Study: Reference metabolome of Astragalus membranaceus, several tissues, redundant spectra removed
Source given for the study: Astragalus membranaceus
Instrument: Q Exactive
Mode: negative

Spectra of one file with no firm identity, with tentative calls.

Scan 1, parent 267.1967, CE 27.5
57.034 ... 104 C3H5O-
59.014 ... 74 C2H3O2-
109.066 ... 16
111.045 ... 69 C6H7O2-
125.097 ... 10
139.113 ... 38 C9H15O-
155.144 ... 444 C10H19O-
195.176 ... 20 C13H23O-
223.207 ... 177 C15H27O-
249.186 ... 121 C16H25O2-
267.197 ... 999 C16H27O3- (precursor)
Interpretation: A weak lead: FA 16:2;O, C16H28O3, [M-H]-. Confidence 0.80.

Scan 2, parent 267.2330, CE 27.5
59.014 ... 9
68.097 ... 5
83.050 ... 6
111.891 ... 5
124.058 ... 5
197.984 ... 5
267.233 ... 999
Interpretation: Ion formula probably C17H31O2-.

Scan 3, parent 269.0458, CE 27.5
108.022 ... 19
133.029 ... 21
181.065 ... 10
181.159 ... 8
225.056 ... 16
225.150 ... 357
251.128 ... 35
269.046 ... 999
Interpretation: Likely formula C15H10O5 ([M-H]-, ion C15H9O5-).
